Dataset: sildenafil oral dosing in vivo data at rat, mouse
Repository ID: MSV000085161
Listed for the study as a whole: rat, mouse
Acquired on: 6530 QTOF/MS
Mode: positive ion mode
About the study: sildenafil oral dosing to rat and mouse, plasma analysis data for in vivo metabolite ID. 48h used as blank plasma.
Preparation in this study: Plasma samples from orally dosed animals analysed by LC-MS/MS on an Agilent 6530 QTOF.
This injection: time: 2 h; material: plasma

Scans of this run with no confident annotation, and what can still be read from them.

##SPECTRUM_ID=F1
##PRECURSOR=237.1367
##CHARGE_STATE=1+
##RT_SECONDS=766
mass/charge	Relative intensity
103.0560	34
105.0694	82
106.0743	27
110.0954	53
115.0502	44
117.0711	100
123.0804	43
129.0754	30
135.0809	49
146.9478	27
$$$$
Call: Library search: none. No confident formula. Low-mass fragments fit 105.0694 C8H9+.

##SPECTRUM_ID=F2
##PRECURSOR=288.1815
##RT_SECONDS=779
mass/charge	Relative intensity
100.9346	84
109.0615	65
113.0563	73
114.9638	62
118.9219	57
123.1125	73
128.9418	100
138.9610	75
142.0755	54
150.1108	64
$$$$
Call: Best ion formula, uncertain: C14H26NO5+. A better scan would help confirm this. Some main peaks are unassigned, so the spectrum may be mixed.

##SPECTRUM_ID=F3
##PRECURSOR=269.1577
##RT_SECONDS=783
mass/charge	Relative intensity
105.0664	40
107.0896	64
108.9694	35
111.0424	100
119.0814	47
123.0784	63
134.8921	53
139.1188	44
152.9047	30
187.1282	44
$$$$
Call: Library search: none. No confident formula. Low-mass fragments fit 119.0814 C4H11N2O2+.

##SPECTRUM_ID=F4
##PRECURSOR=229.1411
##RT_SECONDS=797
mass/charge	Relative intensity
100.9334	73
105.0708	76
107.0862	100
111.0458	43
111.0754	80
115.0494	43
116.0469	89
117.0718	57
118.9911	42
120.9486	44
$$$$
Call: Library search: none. No confident formula.

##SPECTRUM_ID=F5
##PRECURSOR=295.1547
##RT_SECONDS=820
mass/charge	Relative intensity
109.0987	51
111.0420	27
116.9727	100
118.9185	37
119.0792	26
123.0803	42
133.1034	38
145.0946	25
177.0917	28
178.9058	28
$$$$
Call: Best ion formula, uncertain: C16H23O5+. Some main peaks are unassigned, so the spectrum may be mixed.

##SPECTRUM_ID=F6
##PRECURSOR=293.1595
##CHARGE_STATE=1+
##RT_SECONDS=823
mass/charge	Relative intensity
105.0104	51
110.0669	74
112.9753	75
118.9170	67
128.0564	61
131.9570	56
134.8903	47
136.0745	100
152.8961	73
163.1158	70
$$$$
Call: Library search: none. No confident formula.

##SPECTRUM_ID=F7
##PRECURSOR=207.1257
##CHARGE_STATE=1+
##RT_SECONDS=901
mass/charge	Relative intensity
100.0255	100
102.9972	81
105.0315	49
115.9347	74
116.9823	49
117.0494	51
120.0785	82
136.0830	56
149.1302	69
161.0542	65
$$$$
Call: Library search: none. No confident formula.

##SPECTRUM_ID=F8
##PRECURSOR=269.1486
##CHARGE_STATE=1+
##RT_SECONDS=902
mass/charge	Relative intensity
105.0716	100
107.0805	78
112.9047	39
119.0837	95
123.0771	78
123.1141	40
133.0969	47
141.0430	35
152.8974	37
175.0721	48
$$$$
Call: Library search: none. No confident formula. Low-mass fragments fit 133.0969 C5H13N2O2+.

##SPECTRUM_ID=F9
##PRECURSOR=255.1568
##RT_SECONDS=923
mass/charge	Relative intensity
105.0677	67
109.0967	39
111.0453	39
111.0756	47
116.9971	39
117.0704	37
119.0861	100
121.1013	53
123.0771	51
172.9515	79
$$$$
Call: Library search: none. No confident formula.

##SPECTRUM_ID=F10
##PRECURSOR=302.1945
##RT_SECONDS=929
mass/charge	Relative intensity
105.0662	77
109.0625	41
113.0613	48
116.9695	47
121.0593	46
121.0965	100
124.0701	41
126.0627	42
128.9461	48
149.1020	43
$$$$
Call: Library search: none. No confident formula. Low-mass fragments fit 121.0965 C4H13N2O2+.

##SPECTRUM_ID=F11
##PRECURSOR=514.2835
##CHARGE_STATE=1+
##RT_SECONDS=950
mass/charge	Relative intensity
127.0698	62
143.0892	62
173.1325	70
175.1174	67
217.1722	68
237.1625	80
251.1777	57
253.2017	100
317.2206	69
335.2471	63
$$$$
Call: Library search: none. No confident formula. Low-mass fragments fit 173.1325 C13H17+.

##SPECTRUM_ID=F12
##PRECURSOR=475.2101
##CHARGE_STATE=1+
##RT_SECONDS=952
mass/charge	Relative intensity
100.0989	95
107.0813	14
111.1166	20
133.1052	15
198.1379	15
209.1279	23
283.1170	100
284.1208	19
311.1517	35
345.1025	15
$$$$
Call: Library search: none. No confident formula. Low-mass fragments fit 111.1166 C8H15+, 107.0813 C3H11N2O2+.

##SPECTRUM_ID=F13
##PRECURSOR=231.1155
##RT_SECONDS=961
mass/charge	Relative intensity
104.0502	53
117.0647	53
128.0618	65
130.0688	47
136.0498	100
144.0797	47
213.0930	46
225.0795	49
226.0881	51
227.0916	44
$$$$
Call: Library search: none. No confident formula. Low-mass fragments fit 104.0502 C7H6N+.

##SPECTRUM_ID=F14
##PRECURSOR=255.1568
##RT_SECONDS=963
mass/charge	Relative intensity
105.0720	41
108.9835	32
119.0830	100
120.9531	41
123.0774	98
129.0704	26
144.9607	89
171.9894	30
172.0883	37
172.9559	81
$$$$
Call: Best ion formula, uncertain: C12H24NaO4+. Some main peaks are unassigned, so the spectrum may be mixed.

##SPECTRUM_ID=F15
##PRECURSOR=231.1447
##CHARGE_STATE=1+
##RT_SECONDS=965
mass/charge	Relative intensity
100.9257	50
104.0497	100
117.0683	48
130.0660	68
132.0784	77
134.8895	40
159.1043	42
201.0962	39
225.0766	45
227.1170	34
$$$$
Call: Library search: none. No confident formula.

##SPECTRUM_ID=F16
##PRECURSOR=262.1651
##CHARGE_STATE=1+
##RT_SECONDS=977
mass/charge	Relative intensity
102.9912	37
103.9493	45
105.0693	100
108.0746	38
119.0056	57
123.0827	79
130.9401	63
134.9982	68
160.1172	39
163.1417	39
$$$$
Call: Best ion formula, uncertain: C12H24NO5+. Some main peaks are unassigned, so the spectrum may be mixed.

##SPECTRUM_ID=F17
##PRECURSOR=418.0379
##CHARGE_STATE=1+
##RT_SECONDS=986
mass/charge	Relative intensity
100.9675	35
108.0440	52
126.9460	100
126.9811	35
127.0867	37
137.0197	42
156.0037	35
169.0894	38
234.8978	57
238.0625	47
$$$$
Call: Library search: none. No confident formula.

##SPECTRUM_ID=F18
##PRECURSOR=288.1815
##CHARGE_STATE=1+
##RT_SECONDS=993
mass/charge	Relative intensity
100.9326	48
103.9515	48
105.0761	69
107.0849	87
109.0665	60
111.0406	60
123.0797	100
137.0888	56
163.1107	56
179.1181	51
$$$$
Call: Best ion formula, uncertain: C14H26NO5+. Some main peaks are unassigned, so the spectrum may be mixed.

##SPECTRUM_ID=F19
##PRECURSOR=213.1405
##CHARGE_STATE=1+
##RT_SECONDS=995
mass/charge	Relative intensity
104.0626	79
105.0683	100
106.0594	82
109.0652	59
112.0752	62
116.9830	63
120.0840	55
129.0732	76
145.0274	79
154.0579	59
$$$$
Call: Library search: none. No confident formula.

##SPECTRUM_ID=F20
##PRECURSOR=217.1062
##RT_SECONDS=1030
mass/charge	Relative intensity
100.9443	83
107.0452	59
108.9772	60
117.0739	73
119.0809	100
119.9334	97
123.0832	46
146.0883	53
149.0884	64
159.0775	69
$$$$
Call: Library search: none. No confident formula.

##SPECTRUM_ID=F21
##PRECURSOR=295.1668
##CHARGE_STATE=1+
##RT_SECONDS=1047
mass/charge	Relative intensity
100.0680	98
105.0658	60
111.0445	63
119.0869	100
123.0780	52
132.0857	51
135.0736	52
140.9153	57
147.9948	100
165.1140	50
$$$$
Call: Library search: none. No confident formula. Low-mass fragments fit 111.0445 C6H7O2+, 105.0658 C3H9N2O2+.

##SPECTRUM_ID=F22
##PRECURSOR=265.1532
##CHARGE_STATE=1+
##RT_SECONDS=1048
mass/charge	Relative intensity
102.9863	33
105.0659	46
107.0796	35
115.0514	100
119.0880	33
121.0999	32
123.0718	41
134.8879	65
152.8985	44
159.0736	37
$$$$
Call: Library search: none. No confident formula. Low-mass fragments fit 105.0659 C3H9N2O2+.

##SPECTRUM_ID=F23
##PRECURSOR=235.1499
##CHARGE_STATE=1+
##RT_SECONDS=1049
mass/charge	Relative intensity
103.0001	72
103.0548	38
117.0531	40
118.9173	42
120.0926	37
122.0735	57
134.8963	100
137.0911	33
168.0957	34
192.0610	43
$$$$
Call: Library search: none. No confident formula. Low-mass fragments fit 103.0548 C8H7+.

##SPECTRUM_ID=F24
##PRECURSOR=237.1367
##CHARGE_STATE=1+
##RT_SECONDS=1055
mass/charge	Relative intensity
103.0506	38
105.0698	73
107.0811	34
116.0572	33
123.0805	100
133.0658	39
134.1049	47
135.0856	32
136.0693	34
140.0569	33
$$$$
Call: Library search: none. No confident formula. Low-mass fragments fit 107.0811 C3H11N2O2+, 105.0698 C8H9+.

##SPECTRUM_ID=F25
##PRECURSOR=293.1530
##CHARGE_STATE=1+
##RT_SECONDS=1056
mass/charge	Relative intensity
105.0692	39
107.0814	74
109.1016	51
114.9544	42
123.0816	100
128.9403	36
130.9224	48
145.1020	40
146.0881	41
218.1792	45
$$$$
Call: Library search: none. No confident formula. Low-mass fragments fit 145.1020 C11H13+, 109.1016 C8H13+, 107.0814 C3H11N2O2+, 105.0692 C8H9+.

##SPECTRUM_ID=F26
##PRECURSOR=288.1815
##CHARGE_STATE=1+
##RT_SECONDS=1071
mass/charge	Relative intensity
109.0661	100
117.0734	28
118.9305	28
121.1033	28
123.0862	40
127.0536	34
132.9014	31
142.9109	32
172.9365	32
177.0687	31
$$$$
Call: C14H26NO5+; most likely C14H25NO5 as [M+H]+. No structure assigned. Some main peaks are unassigned, so the spectrum may be mixed.

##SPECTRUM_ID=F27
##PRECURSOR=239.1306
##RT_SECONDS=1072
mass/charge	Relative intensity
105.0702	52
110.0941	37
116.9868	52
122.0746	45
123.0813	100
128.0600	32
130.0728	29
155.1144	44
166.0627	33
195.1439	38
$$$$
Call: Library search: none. No confident formula. Low-mass fragments fit 105.0702 C8H9+.

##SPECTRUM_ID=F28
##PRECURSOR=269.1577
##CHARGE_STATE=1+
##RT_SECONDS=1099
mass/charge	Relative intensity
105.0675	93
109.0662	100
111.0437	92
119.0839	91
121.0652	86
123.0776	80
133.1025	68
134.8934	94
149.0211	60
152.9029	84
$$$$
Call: Best ion formula, uncertain: C15H25O2S+. Some main peaks are unassigned, so the spectrum may be mixed.

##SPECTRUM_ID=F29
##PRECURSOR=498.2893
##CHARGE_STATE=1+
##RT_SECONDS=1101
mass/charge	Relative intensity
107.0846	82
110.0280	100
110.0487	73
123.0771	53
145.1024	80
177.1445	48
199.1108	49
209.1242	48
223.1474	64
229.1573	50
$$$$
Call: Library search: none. No confident formula.

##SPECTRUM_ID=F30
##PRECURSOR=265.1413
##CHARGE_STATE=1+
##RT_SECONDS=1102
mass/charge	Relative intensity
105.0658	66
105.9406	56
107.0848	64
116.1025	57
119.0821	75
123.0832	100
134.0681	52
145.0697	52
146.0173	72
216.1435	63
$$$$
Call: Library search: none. No confident formula. Neutral losses: C6H10O4 to 119.0821. Low-mass fragments fit 105.0658 C3H9N2O2+.

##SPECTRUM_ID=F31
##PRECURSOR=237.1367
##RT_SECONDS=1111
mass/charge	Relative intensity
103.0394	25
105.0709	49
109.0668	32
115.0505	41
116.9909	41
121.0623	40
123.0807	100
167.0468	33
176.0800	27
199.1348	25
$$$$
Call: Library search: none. No confident formula. Low-mass fragments fit 105.0709 C8H9+.

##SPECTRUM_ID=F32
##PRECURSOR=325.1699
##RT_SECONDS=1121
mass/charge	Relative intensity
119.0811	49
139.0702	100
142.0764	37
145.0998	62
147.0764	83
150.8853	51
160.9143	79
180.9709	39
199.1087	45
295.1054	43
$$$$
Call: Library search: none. No confident formula. Low-mass fragments fit 147.0764 C5H11N2O3+, 119.0811 C4H11N2O2+.

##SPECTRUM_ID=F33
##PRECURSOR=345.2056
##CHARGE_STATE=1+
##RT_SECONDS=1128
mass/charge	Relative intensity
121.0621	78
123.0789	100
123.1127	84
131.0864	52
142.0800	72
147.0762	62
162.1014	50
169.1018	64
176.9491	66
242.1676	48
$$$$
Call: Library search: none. No confident formula. Low-mass fragments fit 169.1018 C13H13+, 131.0864 C10H11+.

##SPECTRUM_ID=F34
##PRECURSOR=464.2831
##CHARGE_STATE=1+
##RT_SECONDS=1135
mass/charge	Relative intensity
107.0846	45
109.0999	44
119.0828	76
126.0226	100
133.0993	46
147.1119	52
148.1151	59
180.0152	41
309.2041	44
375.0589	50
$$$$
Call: Best ion formula, uncertain: C26H42NO4S+. Some main peaks are unassigned, so the spectrum may be mixed.
